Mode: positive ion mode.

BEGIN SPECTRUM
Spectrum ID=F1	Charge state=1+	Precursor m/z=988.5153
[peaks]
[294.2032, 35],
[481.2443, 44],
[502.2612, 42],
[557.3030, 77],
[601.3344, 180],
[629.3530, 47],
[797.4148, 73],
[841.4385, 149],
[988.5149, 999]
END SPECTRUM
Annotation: Tentative composition C48H71N9NaO12+. This ion alone may not settle the call. Confidence 0.72. Elutes at 3.2 min.

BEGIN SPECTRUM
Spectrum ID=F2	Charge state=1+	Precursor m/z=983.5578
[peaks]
[98.0602, 21],
[126.0552, 29],
[169.1338, 159] "C9H17N2O+",
[195.1133, 33],
[197.1288, 48] "C10H17N2O2+",
[263.1392, 394] "C14H19N2O3+",
[292.1289, 37],
[296.1970, 20],
[310.1399, 60] "C14H20N3O5+",
[360.1923, 999],
[381.2137, 72],
[409.2079, 112],
[459.2603, 22],
[480.2835, 21],
[508.2775, 85],
[607.3442, 55]
END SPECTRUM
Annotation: Likely formula C48H74N10O12 ([M+H]+, ion C48H75N10O12+). This scan alone may not settle the call. Confidence 0.73. Elutes at 3.2 min.

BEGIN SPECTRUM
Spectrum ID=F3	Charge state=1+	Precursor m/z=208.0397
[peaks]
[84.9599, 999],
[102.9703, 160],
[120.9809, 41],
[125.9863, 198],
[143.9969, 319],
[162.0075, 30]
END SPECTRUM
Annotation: Likely calcium adduct ion: CaC7H10N3O2+. Confidence 0.80. Elutes at 3.3 min.

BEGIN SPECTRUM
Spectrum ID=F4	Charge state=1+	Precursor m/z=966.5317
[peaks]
[126.0554, 41] "C6H8NO2+",
[169.1339, 168] "C9H17N2O+",
[197.1292, 23],
[263.1394, 452] "C14H19N2O3+",
[292.1310, 26],
[310.1407, 32],
[360.1925, 999],
[381.2123, 79],
[409.2100, 117],
[508.2776, 96],
[607.3369, 21],
[699.3232, 21],
[705.9182, 24],
[867.6918, 21]
END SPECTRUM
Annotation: Likely formula C48H71N9O12 ([M+H]+, ion C48H72N9O12+). Confidence 0.73. Elutes at 3.3 min.

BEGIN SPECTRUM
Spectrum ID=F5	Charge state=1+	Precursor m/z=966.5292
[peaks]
[79.1086, 33],
[169.1339, 185] "C9H17N2O+",
[178.0652, 40] "C13H8N+",
[203.8411, 39],
[263.1387, 391] "C14H19N2O3+",
[360.1921, 999],
[381.2119, 50] "C17H33O9+",
[403.9201, 49],
[409.2101, 56],
[508.2768, 54]
END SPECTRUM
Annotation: Likely formula C48H71N9O12 ([M+H]+, ion C48H72N9O12+). Confidence 0.72. Elutes at 3.3 min.

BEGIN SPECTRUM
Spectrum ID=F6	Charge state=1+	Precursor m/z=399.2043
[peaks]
[82.0651, 22],
[109.0762, 999] "C6H9N2+",
[116.0708, 828] "C5H10NO2+",
[120.0809, 24],
[128.0706, 87] "C6H10NO2+",
[132.0810, 111] "C9H10N+",
[201.1389, 249] "C13H17N2+",
[229.1344, 121] "C14H17N2O+",
[256.1450, 202] "C15H18N3O+",
[257.1284, 203] "C15H17N2O2+",
[275.1397, 82] "C15H19N2O3+",
[372.1927, 184] "C20H26N3O4+ (HCN lost)"
END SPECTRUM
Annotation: Likely formula C21H26N4O4 ([M+H]+, ion C21H27N4O4+). Likely class: Carboxylic acids and derivatives. This scan alone may not settle the call. Confidence 0.87. Elutes at 3.4 min.
Structure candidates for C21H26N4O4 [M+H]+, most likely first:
N#CCN1CCCC1C(=O)NC(Cc1ccccc1)C(=O)N1CCCC1C(=O)O (in silico) (0.14)
something else (0.86)

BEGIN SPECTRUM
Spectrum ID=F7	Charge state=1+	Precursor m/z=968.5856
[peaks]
[120.0809, 184] "C8H10N+",
[137.9861, 32],
[169.1337, 174] "C9H17N2O+",
[195.1136, 35],
[197.1279, 257] "C10H17N2O2+",
[199.1080, 140] "C9H15N2O3+",
[217.1348, 270],
[245.1292, 221] "C14H17N2O2+",
[279.1702, 54] "C15H23N2O3+",
[280.1662, 36],
[296.1949, 73] "C11H22N9O+",
[298.1766, 352],
[360.1924, 60],
[376.2220, 149],
[397.2460, 239],
[473.2760, 999],
[496.3143, 152],
[528.7803, 50]
END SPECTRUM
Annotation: Tentatively CC(C)CC(NC(=O)C(Cc1ccccc1)NC(=O)C1CCCN1C(=O)C1CCCN1C(=O)C(NC(=O)C(NC(=O)C(NC(=O)C1CCCN1C(=O)C(N)C(C)O)C(C)C)C(C)C)C(C)C)C(=O)O or a related isomer (C49H77N9O11, [M+H]+). Likely class: Polypeptides. Confidence 0.51. Elutes at 3.5 min.
Structure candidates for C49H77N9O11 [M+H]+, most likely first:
CC(C)CC(NC(=O)C(Cc1ccccc1)NC(=O)C1CCCN1C(=O)C1CCCN1C(=O)C(NC(=O)C(NC(=O)C(NC(=O)C1CCCN1C(=O)C(N)C(C)O)C(C)C)C(C)C)C(C)C)C(=O)O (0.29)
something else (0.71)

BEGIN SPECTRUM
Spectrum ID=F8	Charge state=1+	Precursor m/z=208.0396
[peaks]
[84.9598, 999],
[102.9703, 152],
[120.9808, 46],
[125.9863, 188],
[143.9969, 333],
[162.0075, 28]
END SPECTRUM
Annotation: Likely calcium adduct ion: CaC7H10N3O2+. Confidence 0.80. Elutes at 3.5 min.

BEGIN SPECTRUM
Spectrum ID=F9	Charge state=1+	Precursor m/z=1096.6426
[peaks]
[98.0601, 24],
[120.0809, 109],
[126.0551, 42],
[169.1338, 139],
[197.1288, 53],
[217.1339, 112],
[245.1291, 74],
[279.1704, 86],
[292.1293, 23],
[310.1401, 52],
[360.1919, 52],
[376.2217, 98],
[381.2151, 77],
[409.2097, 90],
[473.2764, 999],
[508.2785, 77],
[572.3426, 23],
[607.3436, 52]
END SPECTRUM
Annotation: Small ions: 169.1338 C9H17N2O+, 120.0809 C8H10N+. No formula scored well. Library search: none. Elutes at 3.6 min.

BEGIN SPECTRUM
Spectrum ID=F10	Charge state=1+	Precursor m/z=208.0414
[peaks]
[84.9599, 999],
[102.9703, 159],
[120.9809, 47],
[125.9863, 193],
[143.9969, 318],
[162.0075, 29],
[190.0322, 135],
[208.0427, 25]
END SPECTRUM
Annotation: Likely inorganic or metal-containing ion. Confidence 0.80. Elutes at 3.6 min.

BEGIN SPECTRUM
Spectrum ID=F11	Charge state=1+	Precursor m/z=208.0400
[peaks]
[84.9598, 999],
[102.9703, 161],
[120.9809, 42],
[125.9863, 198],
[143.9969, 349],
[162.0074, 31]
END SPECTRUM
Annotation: Likely calcium adduct ion: CaC7H10N3O2+. Confidence 0.80. Elutes at 3.7 min.

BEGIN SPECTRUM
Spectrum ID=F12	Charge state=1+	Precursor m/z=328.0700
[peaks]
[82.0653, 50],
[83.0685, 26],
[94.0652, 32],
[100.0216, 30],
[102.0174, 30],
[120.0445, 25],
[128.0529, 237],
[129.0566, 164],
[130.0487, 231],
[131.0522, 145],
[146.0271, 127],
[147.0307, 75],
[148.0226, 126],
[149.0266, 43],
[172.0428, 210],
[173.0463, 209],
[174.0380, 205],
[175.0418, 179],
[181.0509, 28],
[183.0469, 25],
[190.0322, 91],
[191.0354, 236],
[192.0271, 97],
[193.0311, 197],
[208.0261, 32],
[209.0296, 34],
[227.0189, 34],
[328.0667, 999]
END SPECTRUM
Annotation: Small ions: 94.0652 C6H8N+, 82.0653 C5H8N+. No formula scored well. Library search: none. Elutes at 3.8 min.

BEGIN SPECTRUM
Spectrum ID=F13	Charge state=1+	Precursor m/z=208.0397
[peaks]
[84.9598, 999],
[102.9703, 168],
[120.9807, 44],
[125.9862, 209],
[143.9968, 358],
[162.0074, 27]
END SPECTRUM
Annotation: Likely calcium adduct ion: CaC7H10N3O2+. Confidence 0.80. Elutes at 3.9 min.

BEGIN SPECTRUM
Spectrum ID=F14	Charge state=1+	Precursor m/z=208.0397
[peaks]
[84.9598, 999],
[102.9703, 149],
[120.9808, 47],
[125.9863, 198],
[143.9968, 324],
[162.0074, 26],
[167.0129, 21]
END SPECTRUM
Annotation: Likely calcium adduct ion: CaC7H10N3O2+. Confidence 0.80. Elutes at 4.0 min.

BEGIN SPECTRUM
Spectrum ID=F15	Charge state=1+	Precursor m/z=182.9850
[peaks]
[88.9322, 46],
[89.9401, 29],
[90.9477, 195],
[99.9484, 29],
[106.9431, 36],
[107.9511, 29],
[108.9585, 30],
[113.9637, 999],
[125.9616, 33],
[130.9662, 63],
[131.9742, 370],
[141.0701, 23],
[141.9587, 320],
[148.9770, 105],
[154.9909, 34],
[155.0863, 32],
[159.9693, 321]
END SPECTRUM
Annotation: Likely iron adduct ion: FeC5H7N2O2+. Confidence 0.91. Elutes at 4.1 min.

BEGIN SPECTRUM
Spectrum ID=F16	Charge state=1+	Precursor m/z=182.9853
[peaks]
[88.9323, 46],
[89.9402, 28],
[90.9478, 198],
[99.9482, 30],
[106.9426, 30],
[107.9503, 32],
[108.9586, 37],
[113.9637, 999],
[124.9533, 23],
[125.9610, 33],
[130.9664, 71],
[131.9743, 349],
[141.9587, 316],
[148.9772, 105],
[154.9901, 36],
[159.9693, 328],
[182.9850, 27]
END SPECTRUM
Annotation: Likely inorganic or metal-containing ion. Confidence 0.80. Elutes at 4.2 min.

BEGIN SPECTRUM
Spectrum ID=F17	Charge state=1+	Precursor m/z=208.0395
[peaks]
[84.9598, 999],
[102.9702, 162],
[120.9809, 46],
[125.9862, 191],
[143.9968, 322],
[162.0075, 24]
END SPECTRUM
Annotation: Likely calcium adduct ion: CaC7H10N3O2+. Confidence 0.80. Elutes at 4.2 min.

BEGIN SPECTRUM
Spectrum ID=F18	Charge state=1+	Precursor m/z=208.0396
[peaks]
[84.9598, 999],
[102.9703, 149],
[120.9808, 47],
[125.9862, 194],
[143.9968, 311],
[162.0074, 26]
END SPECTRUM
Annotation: Likely calcium adduct ion: CaC7H10N3O2+. Confidence 0.80. Elutes at 4.3 min.

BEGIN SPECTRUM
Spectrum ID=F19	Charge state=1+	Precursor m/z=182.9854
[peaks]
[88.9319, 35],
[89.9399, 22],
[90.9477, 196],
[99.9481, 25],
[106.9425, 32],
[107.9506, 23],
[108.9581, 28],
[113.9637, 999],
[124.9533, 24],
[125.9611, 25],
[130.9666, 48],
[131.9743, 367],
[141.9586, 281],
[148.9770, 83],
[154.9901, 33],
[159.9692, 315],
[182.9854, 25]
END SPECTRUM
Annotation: Likely inorganic or metal-containing ion. Confidence 0.80. Elutes at 4.4 min.

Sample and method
Listed for the study as a whole: Pseudomonas, Bacillus
Mass spectrometer: Q Exactive
Time: 96 h
Medium: LB agar
Project: Pseud Bac timecourse 2
